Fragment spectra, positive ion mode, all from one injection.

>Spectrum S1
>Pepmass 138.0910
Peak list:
77.039 <13> C6H5+ (loss of C2H7NO)
81.068 <8>
94.065 <8> C6H8N+ (loss of C2H4O)
96.088 <6>
97.075 <14>
103.053 <8>
121.087 <50> C8H11N+•
123.069 <7>
136.073 <5>
138.092 <100> precursor
$$$$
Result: Ion formula C8H12NO+; adduct and structure open. A better scan would help confirm this.
Chance of each structure for C8H12NO [M]+: 0.26 1-hydroxy-2,4,6-trimethylpyridin-1-ium, Cc1cc(C)[n+](O)c(C)c1; 0.04 1-hydroxy-2,3,6-trimethylpyridin-1-ium, Cc1ccc(C)[n+](O)c1C; 0.70 not listed

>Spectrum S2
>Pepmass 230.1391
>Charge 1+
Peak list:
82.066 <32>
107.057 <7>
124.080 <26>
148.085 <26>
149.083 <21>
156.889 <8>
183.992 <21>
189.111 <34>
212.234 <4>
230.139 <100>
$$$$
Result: Ion formula probably C12H16N5+. This spectrum alone may not be enough to confirm it.

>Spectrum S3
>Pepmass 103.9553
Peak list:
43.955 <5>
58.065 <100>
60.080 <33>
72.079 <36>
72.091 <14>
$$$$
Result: Unassigned.

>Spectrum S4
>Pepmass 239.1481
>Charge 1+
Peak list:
45.034 <100> C2H5O+
55.054 <9> C4H7+
84.961 <11>
85.065 <11> C5H9O+
89.061 <19> C4H9O2+
165.113 <5> C7H17O4+ (loss of C3H6O2)
181.083 <12>
181.106 <9> C7H17O5+ (loss of C3H6O)
221.033 <16>
221.068 <8>
$$$$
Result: Likely formula C10H22O6 ([M+H]+, ion C10H23O6+).
Chance of each structure for C10H22O6 [M+H]+: 0.29 pentaethylene glycol, OCCOCCOCCOCCOCCO; 0.71 not listed

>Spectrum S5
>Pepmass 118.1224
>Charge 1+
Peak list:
44.050 <11> C2H6N+ (loss of C4H10O)
45.034 <7> C2H5O+ (loss of C4H11N)
58.066 <76> C3H8N+ (loss of C3H8O)
59.073 <100>
72.081 <13> C4H10N+ (loss of C2H6O)
74.097 <4>
100.111 <4>
118.120 <5>
$$$$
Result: [M+H]+ of C6H15NO, probably N,N-Diethylethanolamine, CCN(CC)CCO. Likely class: Organonitrogen compounds.
Chance of each structure for C6H15NO [M+H]+: 0.80 N,N-Diethylethanolamine, CCN(CC)CCO; 0.20 not listed

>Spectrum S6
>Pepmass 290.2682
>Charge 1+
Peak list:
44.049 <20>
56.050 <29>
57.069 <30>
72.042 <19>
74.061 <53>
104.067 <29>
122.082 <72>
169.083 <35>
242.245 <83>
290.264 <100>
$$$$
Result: By mass alone: 74.061 C3H8NO+, 57.069 C4H9+, 56.050 C3H6N+, 44.049 C2H6N+.

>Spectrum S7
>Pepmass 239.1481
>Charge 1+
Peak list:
45.034 <100> C2H5O+
84.958 <27>
89.060 <75> C4H9O2+
109.065 <12> C7H9O+
135.080 <4>
$$$$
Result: [M+H]+ of C10H22O6; best candidate, uncertain: pentaethylene glycol, OCCOCCOCCOCCOCCO. Likely class: Organooxygen compounds.
Chance of each structure for C10H22O6 [M+H]+: 0.64 pentaethylene glycol, OCCOCCOCCOCCOCCO; 0.36 not listed

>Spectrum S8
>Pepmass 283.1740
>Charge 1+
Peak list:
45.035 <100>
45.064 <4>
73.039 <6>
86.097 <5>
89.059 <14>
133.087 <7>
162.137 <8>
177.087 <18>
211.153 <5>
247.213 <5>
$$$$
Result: Ion formula probably C12H27O7+. This spectrum alone may not be enough to confirm it.

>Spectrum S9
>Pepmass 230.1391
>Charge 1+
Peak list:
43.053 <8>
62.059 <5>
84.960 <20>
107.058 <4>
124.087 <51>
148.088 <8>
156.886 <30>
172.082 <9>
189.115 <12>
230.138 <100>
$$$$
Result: Ion formula C12H16N5+; adduct and structure open. A better scan would help confirm this.

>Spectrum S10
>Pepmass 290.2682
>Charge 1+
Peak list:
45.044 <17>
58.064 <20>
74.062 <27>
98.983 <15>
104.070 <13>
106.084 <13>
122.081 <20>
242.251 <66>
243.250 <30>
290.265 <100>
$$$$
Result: By mass alone: 122.081 C4H12NO3+, 104.070 C4H10NO2+.

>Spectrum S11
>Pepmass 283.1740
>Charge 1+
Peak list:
44.050 <7>
45.034 <100> C2H5O+
89.059 <21> C4H9O2+
97.099 <12>
111.044 <4>
133.084 <6>
177.086 <38>
221.147 <8>
267.113 <6>
$$$$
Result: [M+H]+ of C12H26O7; best candidate, uncertain: Hexaethylene glycol, OCCOCCOCCOCCOCCOCCO. This spectrum alone may not be enough to confirm it.
Chance of each structure for C12H26O7 [M+H]+: 0.58 Hexaethylene glycol, OCCOCCOCCOCCOCCOCCO; 0.42 not listed

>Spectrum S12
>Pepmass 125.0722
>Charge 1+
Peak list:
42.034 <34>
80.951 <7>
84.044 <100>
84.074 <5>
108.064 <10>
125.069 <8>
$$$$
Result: By mass alone: 84.044 C4H6NO+, 42.034 C2H4N+. Commonly read as 84.044 (glutamate or glutamine fragment), though other structures fit.

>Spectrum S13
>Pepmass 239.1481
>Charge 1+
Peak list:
45.034 <100> C2H5O+
57.070 <15> C4H9+
67.055 <4> C5H7+
79.056 <8>
87.040 <7>
89.058 <18>
111.042 <7>
133.085 <5> C6H13O3+
181.081 <6>
220.932 <6>
$$$$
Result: [M+H]+ of C10H22O6; a weak lead is pentaethylene glycol, OCCOCCOCCOCCOCCO or something close to it. This spectrum alone may not be enough to confirm it.
Chance of each structure for C10H22O6 [M+H]+: 0.46 pentaethylene glycol, OCCOCCOCCOCCOCCO; 0.54 not listed

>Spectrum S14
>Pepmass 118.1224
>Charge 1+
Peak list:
44.050 <19> C2H6N+ (loss of C4H10O)
45.034 <20> C2H5O+ (loss of C4H11N)
58.065 <92> C3H8N+ (loss of C3H8O)
59.073 <100>
72.081 <16> C4H10N+ (loss of C2H6O)
100.112 <15> C6H14N+ (loss of H2O)
118.120 <7>
$$$$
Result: [M+H]+ of C6H15NO, probably N,N-Diethylethanolamine, CCN(CC)CCO.
Chance of each structure for C6H15NO [M+H]+: 0.80 N,N-Diethylethanolamine, CCN(CC)CCO; 0.20 not listed

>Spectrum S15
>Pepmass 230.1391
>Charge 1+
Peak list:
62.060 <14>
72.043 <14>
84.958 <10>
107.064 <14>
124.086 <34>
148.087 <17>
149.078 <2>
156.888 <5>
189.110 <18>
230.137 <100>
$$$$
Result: By mass alone: 124.086 C6H10N3+, 62.060 C2H8NO+.

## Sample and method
Species: Homo sapiens
Acquired on: 6545 Q-TOF LC/MS
Data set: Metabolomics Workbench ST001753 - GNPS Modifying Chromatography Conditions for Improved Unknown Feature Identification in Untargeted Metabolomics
Tags: GNPS
